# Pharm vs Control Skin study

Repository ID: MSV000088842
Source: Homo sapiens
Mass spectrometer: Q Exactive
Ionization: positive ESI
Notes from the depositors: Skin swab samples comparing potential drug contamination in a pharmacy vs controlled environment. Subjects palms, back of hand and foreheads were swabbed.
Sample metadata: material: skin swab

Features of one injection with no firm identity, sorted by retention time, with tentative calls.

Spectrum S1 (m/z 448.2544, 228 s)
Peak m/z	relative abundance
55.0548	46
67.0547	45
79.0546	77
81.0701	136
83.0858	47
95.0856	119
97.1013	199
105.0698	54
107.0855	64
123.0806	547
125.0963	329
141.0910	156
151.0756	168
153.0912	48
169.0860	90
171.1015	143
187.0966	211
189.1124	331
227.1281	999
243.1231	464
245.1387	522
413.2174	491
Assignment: Best ion formula, uncertain: C21H38NO9+.
Peak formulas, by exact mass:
m/z 413.2174 C21H33O8+ loss of H2O + NH3
m/z 245.1387 C12H21O5+
m/z 243.1231 C12H19O5+
m/z 227.1281 C12H19O4+
m/z 189.1124 C9H17O4+
m/z 187.0966 C9H15O4+
m/z 171.1015 C9H15O3+
m/z 169.0860 C9H13O3+
m/z 153.0912 C9H13O2+
m/z 151.0756 C9H11O2+
m/z 141.0910 C8H13O2+
m/z 125.0963 C8H13O+
m/z 123.0806 C8H11O+
m/z 107.0855 C8H11+
m/z 105.0698 C8H9+
m/z 97.1013 C7H13+
m/z 95.0856 C7H11+
m/z 83.0858 C6H11+
m/z 81.0701 C6H9+
m/z 79.0546 C6H7+
m/z 67.0547 C5H7+
m/z 55.0548 C4H7+

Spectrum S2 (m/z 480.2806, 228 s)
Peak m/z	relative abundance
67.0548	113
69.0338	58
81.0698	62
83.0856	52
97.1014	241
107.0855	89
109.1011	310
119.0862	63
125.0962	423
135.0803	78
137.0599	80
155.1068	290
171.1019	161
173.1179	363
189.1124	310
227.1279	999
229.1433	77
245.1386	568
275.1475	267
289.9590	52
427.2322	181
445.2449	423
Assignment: Best ion formula, uncertain: C22H42NO10+.
Peak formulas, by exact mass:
m/z 445.2449 C22H37O9+ loss of H2O + NH3
m/z 427.2322 C22H35O8+ loss of 2 H2O + NH3
m/z 245.1386 C12H21O5+
m/z 229.1433 C12H21O4+
m/z 227.1279 C12H19O4+
m/z 189.1124 C9H17O4+
m/z 173.1179 C9H17O3+
m/z 171.1019 C9H15O3+
m/z 155.1068 C9H15O2+
m/z 137.0599 C8H9O2+
m/z 135.0803 C9H11O+
m/z 125.0962 C8H13O+
m/z 119.0862 C9H11+
m/z 109.1011 C8H13+
m/z 107.0855 C8H11+
m/z 97.1014 C7H13+
m/z 83.0856 C6H11+
m/z 81.0698 C6H9+
m/z 69.0338 C4H5O+
m/z 67.0548 C5H7+

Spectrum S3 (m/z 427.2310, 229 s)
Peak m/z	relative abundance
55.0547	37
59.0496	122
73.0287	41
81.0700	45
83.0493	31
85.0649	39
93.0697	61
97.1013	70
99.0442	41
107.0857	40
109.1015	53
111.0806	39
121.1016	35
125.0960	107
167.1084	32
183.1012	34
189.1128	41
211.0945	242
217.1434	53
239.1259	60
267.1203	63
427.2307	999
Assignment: Best ion formula, uncertain: C20H36NaO8+.
Peak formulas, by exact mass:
m/z 427.2307 C20H36NaO8+ precursor
m/z 267.1203 C12H20NaO5+
m/z 239.1259 C11H20NaO4+
m/z 217.1434 C11H21O4+
m/z 211.0945 C9H16NaO4+
m/z 189.1128 C9H17O4+
m/z 183.1012 C10H15O3+
m/z 125.0960 C8H13O+
m/z 121.1016 C9H13+
m/z 111.0806 C7H11O+
m/z 109.1015 C8H13+
m/z 107.0857 C8H11+
m/z 99.0442 C5H7O2+
m/z 97.1013 C7H13+
m/z 93.0697 C7H9+
m/z 85.0649 C5H9O+
m/z 83.0493 C5H7O+
m/z 81.0700 C6H9+
m/z 73.0287 C3H5O2+
m/z 59.0496 C3H7O+
m/z 55.0547 C4H7+

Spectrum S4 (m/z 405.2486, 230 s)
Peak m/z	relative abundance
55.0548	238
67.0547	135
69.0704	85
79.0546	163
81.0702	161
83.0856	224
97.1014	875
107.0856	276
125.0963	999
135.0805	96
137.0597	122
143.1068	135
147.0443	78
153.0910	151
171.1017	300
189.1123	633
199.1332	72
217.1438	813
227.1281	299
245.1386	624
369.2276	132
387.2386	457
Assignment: Best ion formula, uncertain: C20H37O8+.
Peak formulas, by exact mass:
m/z 387.2386 C20H35O7+ loss of H2O
m/z 369.2276 C20H33O6+ loss of 2 H2O
m/z 245.1386 C12H21O5+
m/z 227.1281 C12H19O4+
m/z 217.1438 C11H21O4+
m/z 199.1332 C11H19O3+
m/z 189.1123 C9H17O4+
m/z 171.1017 C9H15O3+
m/z 153.0910 C9H13O2+
m/z 147.0443 C9H7O2+
m/z 143.1068 C8H15O2+
m/z 137.0597 C8H9O2+
m/z 135.0805 C9H11O+
m/z 125.0963 C8H13O+
m/z 107.0856 C8H11+
m/z 97.1014 C7H13+
m/z 83.0856 C6H11+
m/z 81.0702 C6H9+
m/z 79.0546 C6H7+
m/z 69.0704 C5H9+
m/z 67.0547 C5H7+
m/z 55.0548 C4H7+

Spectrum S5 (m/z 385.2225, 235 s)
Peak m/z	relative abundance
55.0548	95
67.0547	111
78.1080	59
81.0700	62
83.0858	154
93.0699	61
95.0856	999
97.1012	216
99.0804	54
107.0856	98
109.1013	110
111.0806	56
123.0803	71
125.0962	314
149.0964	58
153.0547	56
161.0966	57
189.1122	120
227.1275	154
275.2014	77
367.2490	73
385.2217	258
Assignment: C20H33O7+; most likely C20H32O7 as [M+H]+. No structure assigned. This scan alone may not settle the call. Estimated probability 0.71.
Peak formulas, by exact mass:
m/z 385.2217 C20H33O7+ precursor
m/z 275.2014 C18H27O2+
m/z 227.1275 C12H19O4+
m/z 189.1122 C9H17O4+
m/z 161.0966 C11H13O+
m/z 153.0547 C8H9O3+
m/z 149.0964 C10H13O+
m/z 125.0962 C8H13O+
m/z 123.0803 C8H11O+
m/z 111.0806 C7H11O+
m/z 109.1013 C8H13+
m/z 107.0856 C8H11+
m/z 99.0804 C6H11O+
m/z 97.1012 C7H13+
m/z 95.0856 C7H11+
m/z 93.0699 C7H9+
m/z 83.0858 C6H11+
m/z 81.0700 C6H9+
m/z 67.0547 C5H7+
m/z 55.0548 C4H7+

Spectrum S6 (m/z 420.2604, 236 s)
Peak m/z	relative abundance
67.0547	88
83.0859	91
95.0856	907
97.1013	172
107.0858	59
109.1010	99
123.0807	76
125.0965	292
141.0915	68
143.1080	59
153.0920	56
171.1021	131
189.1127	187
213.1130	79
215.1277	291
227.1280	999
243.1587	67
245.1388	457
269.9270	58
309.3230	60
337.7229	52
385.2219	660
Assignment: Best ion formula, uncertain: C20H38NO8+.
Peak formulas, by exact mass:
m/z 385.2219 C20H33O7+ loss of H2O + NH3
m/z 245.1388 C12H21O5+
m/z 243.1587 C13H23O4+
m/z 227.1280 C12H19O4+
m/z 215.1277 C11H19O4+
m/z 213.1130 C11H17O4+
m/z 189.1127 C9H17O4+
m/z 171.1021 C9H15O3+
m/z 153.0920 C9H13O2+
m/z 141.0915 C8H13O2+
m/z 125.0965 C8H13O+
m/z 123.0807 C8H11O+
m/z 109.1010 C8H13+
m/z 107.0858 C8H11+
m/z 97.1013 C7H13+
m/z 95.0856 C7H11+
m/z 83.0859 C6H11+
m/z 67.0547 C5H7+

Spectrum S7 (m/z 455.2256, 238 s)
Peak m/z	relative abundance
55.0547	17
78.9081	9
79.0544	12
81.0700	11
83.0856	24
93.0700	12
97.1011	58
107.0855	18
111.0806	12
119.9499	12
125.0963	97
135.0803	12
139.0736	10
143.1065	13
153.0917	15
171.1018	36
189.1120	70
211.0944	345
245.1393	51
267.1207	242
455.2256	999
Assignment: Best ion formula, uncertain: C21H36NaO9+.
Peak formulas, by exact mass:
m/z 455.2256 C21H36NaO9+ precursor
m/z 267.1207 C12H20NaO5+
m/z 245.1393 C12H21O5+
m/z 211.0944 C9H16NaO4+
m/z 189.1120 C9H17O4+
m/z 171.1018 C9H15O3+
m/z 153.0917 C9H13O2+
m/z 125.0963 C8H13O+
m/z 107.0855 C8H11+
m/z 97.1011 C7H13+
m/z 83.0856 C6H11+
m/z 55.0547 C4H7+

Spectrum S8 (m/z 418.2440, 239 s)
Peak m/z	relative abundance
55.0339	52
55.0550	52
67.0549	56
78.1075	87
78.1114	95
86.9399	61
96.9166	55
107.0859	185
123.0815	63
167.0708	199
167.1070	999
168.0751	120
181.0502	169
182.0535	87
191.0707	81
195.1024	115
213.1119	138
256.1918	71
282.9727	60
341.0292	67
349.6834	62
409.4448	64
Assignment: Best ion formula, uncertain: C20H36NO8+. Estimated probability 0.71.
Peak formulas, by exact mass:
m/z 256.1918 C14H26NO3+
m/z 213.1119 C11H17O4+
m/z 195.1024 C11H15O3+
m/z 191.0707 C11H11O3+
m/z 181.0502 C9H9O4+
m/z 167.1070 C10H15O2+
m/z 167.0708 C9H11O3+
m/z 123.0815 C8H11O+
m/z 107.0859 C8H11+
m/z 67.0549 C5H7+
m/z 55.0550 C4H7+

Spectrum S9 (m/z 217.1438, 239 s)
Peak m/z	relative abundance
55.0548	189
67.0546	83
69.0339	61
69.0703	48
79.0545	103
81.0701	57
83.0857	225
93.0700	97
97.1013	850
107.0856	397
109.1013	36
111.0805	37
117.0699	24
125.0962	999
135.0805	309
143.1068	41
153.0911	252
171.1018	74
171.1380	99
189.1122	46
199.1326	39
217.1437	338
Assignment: Tentatively azelaic acid monoethyl ester, CCOC(=O)CCCCCCCC(=O)O or a related isomer (C11H20O4, [M+H]+). Estimated probability 0.51.
Possible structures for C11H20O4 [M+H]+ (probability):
azelaic acid monoethyl ester, CCOC(=O)CCCCCCCC(=O)O: 0.47
Undecanedioic acid, O=C(O)CCCCCCCCCC(=O)O: 0.03
none of these: 0.50
Peak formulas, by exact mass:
m/z 217.1437 C11H21O4+ precursor
m/z 189.1122 C9H17O4+ loss of C2H4
m/z 171.1380 C10H19O2+ loss of CH2O2
m/z 171.1018 C9H15O3+ loss of C2H6O
m/z 153.0911 C9H13O2+ loss of C2H8O2
m/z 143.1068 C8H15O2+ loss of C3H6O2
m/z 135.0805 C9H11O+ loss of C2H10O3
m/z 125.0962 C8H13O+ loss of C3H8O3
m/z 107.0856 C8H11+
m/z 97.1013 C7H13+
m/z 93.0700 C7H9+
m/z 83.0857 C6H11+
m/z 81.0701 C6H9+
m/z 79.0545 C6H7+
m/z 69.0703 C5H9+
m/z 69.0339 C4H5O+
m/z 67.0546 C5H7+
m/z 55.0548 C4H7+

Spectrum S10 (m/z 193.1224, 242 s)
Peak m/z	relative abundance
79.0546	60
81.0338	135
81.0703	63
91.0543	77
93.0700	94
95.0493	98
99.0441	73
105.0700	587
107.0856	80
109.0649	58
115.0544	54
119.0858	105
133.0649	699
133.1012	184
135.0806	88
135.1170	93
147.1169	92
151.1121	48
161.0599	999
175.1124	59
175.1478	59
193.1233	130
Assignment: The ion is C12H17O2+. Estimated probability 0.99.
Peak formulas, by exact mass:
m/z 193.1233 C12H17O2+ precursor
m/z 175.1124 C12H15O+ loss of H2O
m/z 151.1121 C10H15O+ loss of C2H2O
m/z 147.1169 C11H15+ loss of CH2O2
m/z 135.1170 C10H15+ loss of C2H2O2
m/z 135.0806 C9H11O+ loss of C3H6O
m/z 133.1012 C10H13+ loss of C2H4O2
m/z 133.0649 C9H9O+ loss of C3H8O
m/z 119.0858 C9H11+ loss of C3H6O2
m/z 115.0544 C9H7+ loss of C3H10O2
m/z 109.0649 C7H9O+ loss of C5H8O
m/z 107.0856 C8H11+ loss of C4H6O2
m/z 105.0700 C8H9+ loss of C4H8O2
m/z 99.0441 C5H7O2+ loss of C7H10
m/z 95.0493 C6H7O+ loss of C6H10O
m/z 93.0700 C7H9+
m/z 91.0543 C7H7+
m/z 81.0703 C6H9+
m/z 81.0338 C5H5O+
m/z 79.0546 C6H7+

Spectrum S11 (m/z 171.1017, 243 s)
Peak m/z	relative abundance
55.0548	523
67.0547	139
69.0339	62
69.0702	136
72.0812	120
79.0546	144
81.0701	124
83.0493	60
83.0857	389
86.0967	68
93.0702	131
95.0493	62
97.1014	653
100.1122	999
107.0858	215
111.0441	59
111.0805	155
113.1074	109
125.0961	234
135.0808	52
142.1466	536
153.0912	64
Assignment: C9H15O3+; most likely C9H14O3 as [M+H]+. No structure assigned. Estimated probability 0.78.
Peak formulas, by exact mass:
m/z 153.0912 C9H13O2+ loss of H2O
m/z 135.0808 C9H11O+ loss of 2 H2O
m/z 125.0961 C8H13O+ loss of CH2O2
m/z 111.0805 C7H11O+ loss of C2H4O2
m/z 111.0441 C6H7O2+ loss of C3H8O
m/z 107.0858 C8H11+ loss of CH2O2 + H2O
m/z 97.1014 C7H13+ loss of C2H2O3
m/z 95.0493 C6H7O+ loss of C3H8O2
m/z 93.0702 C7H9+ loss of C2H6O3
m/z 83.0857 C6H11+ loss of C3H4O3
m/z 83.0493 C5H7O+ loss of C4H8O2
m/z 81.0701 C6H9+ loss of C3H6O3
m/z 79.0546 C6H7+ loss of C3H8O3
m/z 69.0702 C5H9+
m/z 69.0339 C4H5O+
m/z 67.0547 C5H7+
m/z 55.0548 C4H7+

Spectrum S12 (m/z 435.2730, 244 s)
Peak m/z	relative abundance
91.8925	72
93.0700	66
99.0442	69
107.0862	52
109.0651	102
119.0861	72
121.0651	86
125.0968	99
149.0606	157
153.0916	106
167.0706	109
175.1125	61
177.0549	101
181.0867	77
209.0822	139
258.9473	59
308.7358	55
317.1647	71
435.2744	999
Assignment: Best ion formula, uncertain: C23H40NaO6+. Another ion of the same compound would help confirm this. Estimated probability 0.55.
Peak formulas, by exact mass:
m/z 435.2744 C23H40NaO6+ precursor
m/z 181.0867 C10H13O3+
m/z 177.0549 C10H9O3+
m/z 175.1125 C12H15O+
m/z 167.0706 C9H11O3+
m/z 153.0916 C9H13O2+
m/z 149.0606 C9H9O2+
m/z 125.0968 C8H13O+
m/z 121.0651 C8H9O+
m/z 119.0861 C9H11+
m/z 109.0651 C7H9O+
m/z 107.0862 C8H11+
m/z 99.0442 C5H7O2+
m/z 93.0700 C7H9+

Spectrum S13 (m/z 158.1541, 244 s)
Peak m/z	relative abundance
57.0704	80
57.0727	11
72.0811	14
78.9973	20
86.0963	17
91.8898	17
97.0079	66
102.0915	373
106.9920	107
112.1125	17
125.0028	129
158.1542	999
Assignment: C9H20NO+; most likely C9H19NO as [M+H]+. No structure assigned. Estimated probability 0.83.
Peak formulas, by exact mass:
m/z 158.1542 C9H20NO+ precursor
m/z 112.1125 C7H14N+ loss of C2H6O
m/z 102.0915 C5H12NO+ loss of C4H8
m/z 86.0963 C5H12N+ loss of C4H8O
m/z 57.0704 C4H9+

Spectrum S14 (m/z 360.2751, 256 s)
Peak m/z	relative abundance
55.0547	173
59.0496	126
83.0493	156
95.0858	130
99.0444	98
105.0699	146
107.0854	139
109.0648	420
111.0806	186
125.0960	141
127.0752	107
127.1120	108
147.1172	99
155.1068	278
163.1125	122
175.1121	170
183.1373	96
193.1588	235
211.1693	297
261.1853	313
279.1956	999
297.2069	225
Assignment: The ion is C19H38NO5+. This scan alone may not settle the call. Estimated probability 0.94.
Peak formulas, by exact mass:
m/z 297.2069 C17H29O4+ loss of C2H9NO
m/z 279.1956 C17H27O3+ loss of C2H11NO2
m/z 261.1853 C17H25O2+ loss of C2H13NO3
m/z 211.1693 C13H23O2+
m/z 193.1588 C13H21O+
m/z 183.1373 C11H19O2+
m/z 175.1121 C12H15O+
m/z 163.1125 C11H15O+
m/z 155.1068 C9H15O2+
m/z 147.1172 C11H15+
m/z 127.1120 C8H15O+
m/z 127.0752 C7H11O2+
m/z 125.0960 C8H13O+
m/z 111.0806 C7H11O+
m/z 109.0648 C7H9O+
m/z 107.0854 C8H11+
m/z 105.0699 C8H9+
m/z 99.0444 C5H7O2+
m/z 95.0858 C7H11+
m/z 83.0493 C5H7O+
m/z 59.0496 C3H7O+
m/z 55.0547 C4H7+

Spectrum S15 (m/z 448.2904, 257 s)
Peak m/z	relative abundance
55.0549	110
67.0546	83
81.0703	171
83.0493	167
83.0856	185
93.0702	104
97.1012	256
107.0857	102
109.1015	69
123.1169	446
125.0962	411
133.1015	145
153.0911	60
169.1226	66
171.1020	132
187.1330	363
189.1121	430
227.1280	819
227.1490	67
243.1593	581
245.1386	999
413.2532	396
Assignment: Best ion formula, uncertain: C22H42NO8+.
Peak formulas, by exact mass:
m/z 413.2532 C22H37O7+ loss of H2O + NH3
m/z 245.1386 C12H21O5+
m/z 243.1593 C13H23O4+
m/z 227.1280 C12H19O4+
m/z 189.1121 C9H17O4+
m/z 187.1330 C10H19O3+
m/z 171.1020 C9H15O3+
m/z 169.1226 C10H17O2+
m/z 153.0911 C9H13O2+
m/z 133.1015 C10H13+
m/z 125.0962 C8H13O+
m/z 123.1169 C9H15+
m/z 109.1015 C8H13+
m/z 107.0857 C8H11+
m/z 97.1012 C7H13+
m/z 93.0702 C7H9+
m/z 83.0856 C6H11+
m/z 83.0493 C5H7O+
m/z 81.0703 C6H9+
m/z 67.0546 C5H7+
m/z 55.0549 C4H7+

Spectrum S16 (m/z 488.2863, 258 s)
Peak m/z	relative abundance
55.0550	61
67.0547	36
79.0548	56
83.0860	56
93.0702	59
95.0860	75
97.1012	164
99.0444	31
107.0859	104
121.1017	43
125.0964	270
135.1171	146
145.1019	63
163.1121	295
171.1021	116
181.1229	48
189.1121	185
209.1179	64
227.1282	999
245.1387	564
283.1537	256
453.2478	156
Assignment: Best ion formula, uncertain: C24H42NO9+. Another ion of the same compound would help confirm this. Estimated probability 0.69.
Peak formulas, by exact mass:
m/z 453.2478 C24H37O8+ loss of H2O + NH3
m/z 283.1537 C15H23O5+
m/z 245.1387 C12H21O5+
m/z 227.1282 C12H19O4+
m/z 209.1179 C12H17O3+
m/z 189.1121 C9H17O4+
m/z 181.1229 C11H17O2+
m/z 171.1021 C9H15O3+
m/z 163.1121 C11H15O+
m/z 145.1019 C11H13+
m/z 135.1171 C10H15+
m/z 125.0964 C8H13O+
m/z 121.1017 C9H13+
m/z 107.0859 C8H11+
m/z 97.1012 C7H13+
m/z 95.0860 C7H11+
m/z 93.0702 C7H9+
m/z 83.0860 C6H11+
m/z 79.0548 C6H7+
m/z 55.0550 C4H7+

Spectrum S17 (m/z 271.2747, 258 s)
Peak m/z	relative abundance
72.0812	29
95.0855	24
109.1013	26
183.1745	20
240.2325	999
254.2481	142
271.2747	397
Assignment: Tentatively N-[3-(methylamino)propyl]dodecanamide, CCCCCCCCCCCC(=O)NCCCNC or a related isomer (C16H34N2O, [M+H]+). Estimated probability 0.67.
Possible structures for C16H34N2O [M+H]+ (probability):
N-[3-(methylamino)propyl]dodecanamide, CCCCCCCCCCCC(=O)NCCCNC: 0.67
none of these: 0.33
Peak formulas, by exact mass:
m/z 271.2747 C16H35N2O+ precursor
m/z 254.2481 C16H32NO+ loss of NH3
m/z 240.2325 C15H30NO+ loss of CH5N

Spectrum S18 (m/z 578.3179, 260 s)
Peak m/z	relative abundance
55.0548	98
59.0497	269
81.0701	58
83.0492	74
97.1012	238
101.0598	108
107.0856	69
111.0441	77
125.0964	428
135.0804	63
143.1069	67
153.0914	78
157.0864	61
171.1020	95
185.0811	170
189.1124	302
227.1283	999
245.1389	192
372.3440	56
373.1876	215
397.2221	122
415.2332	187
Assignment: Best ion formula, uncertain: C27H48NO12+.
Peak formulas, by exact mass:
m/z 415.2332 C21H35O8+
m/z 397.2221 C21H33O7+
m/z 245.1389 C12H21O5+
m/z 227.1283 C12H19O4+
m/z 189.1124 C9H17O4+
m/z 185.0811 C9H13O4+
m/z 171.1020 C9H15O3+
m/z 157.0864 C8H13O3+
m/z 153.0914 C9H13O2+
m/z 143.1069 C8H15O2+
m/z 135.0804 C9H11O+
m/z 125.0964 C8H13O+
m/z 111.0441 C6H7O2+
m/z 107.0856 C8H11+
m/z 101.0598 C5H9O2+
m/z 97.1012 C7H13+
m/z 83.0492 C5H7O+
m/z 81.0701 C6H9+
m/z 59.0497 C3H7O+
m/z 55.0548 C4H7+

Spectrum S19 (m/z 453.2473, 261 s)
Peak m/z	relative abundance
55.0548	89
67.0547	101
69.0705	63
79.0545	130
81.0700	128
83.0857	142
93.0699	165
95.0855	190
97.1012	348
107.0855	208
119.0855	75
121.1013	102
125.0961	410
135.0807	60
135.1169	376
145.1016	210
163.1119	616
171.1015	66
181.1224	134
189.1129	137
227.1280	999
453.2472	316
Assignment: Best ion formula, uncertain: C24H37O8+. Another ion of the same compound would help confirm this. Estimated probability 0.83.
Peak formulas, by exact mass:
m/z 453.2472 C24H37O8+ precursor
m/z 227.1280 C12H19O4+
m/z 189.1129 C9H17O4+
m/z 181.1224 C11H17O2+
m/z 171.1015 C9H15O3+
m/z 163.1119 C11H15O+
m/z 145.1016 C11H13+
m/z 135.1169 C10H15+
m/z 135.0807 C9H11O+
m/z 125.0961 C8H13O+
m/z 121.1013 C9H13+
m/z 119.0855 C9H11+
m/z 107.0855 C8H11+
m/z 97.1012 C7H13+
m/z 95.0855 C7H11+
m/z 93.0699 C7H9+
m/z 83.0857 C6H11+
m/z 81.0700 C6H9+
m/z 79.0545 C6H7+
m/z 69.0705 C5H9+
m/z 67.0547 C5H7+
m/z 55.0548 C4H7+

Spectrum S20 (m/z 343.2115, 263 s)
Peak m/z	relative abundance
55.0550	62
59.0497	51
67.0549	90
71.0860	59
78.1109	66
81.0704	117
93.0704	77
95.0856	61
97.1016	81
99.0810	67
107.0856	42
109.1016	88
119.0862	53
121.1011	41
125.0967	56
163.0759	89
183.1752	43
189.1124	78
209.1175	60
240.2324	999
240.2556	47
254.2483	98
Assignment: Best ion formula, uncertain: C18H31O6+. Another ion of the same compound would help confirm this. Some main peaks are unassigned, so the spectrum may be mixed.

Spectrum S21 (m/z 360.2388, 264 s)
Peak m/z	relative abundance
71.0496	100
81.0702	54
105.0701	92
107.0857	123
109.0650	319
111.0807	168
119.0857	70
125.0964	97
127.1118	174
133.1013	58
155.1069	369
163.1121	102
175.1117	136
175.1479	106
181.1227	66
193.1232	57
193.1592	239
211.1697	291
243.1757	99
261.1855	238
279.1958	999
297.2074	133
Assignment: Formula candidates: C18H34NO6+, score 0.78. Under C18H34NO6+: fragments: 279.1958 C17H27O3+, 261.1855 C17H25O2+, 211.1697 C13H23O2+, 193.1592 C13H21O+, 193.1232 C12H17O2+, 181.1227 C11H17O2+, 175.1479 C13H19+, 175.1117 C12H15O+, 163.1121 C11H15O+, 155.1069 C9H15O2+, 133.1013 C10H13+, 127.1118 C8H15O+, 125.0964 C8H13O+, 119.0857 C9H11+, 111.0807 C7H11O+, 109.0650 C7H9O+, 107.0857 C8H11+, 105.0701 C8H9+, 81.0702 C6H9+, 71.0496 C4H7O+.

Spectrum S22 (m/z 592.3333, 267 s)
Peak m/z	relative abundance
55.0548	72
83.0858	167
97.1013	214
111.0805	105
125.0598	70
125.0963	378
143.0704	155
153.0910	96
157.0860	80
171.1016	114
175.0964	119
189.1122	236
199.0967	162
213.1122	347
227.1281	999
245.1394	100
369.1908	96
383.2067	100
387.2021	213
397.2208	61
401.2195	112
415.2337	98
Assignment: Best ion formula, uncertain: C28H50NO12+.
Peak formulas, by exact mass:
m/z 415.2337 C21H35O8+
m/z 387.2021 C19H31O8+
m/z 383.2067 C20H31O7+
m/z 369.1908 C19H29O7+
m/z 245.1394 C12H21O5+
m/z 227.1281 C12H19O4+
m/z 213.1122 C11H17O4+
m/z 199.0967 C10H15O4+
m/z 189.1122 C9H17O4+
m/z 175.0964 C8H15O4+
m/z 171.1016 C9H15O3+
m/z 157.0860 C8H13O3+
m/z 153.0910 C9H13O2+
m/z 143.0704 C7H11O3+
m/z 125.0963 C8H13O+
m/z 125.0598 C7H9O2+
m/z 111.0805 C7H11O+
m/z 97.1013 C7H13+
m/z 83.0858 C6H11+
m/z 55.0548 C4H7+
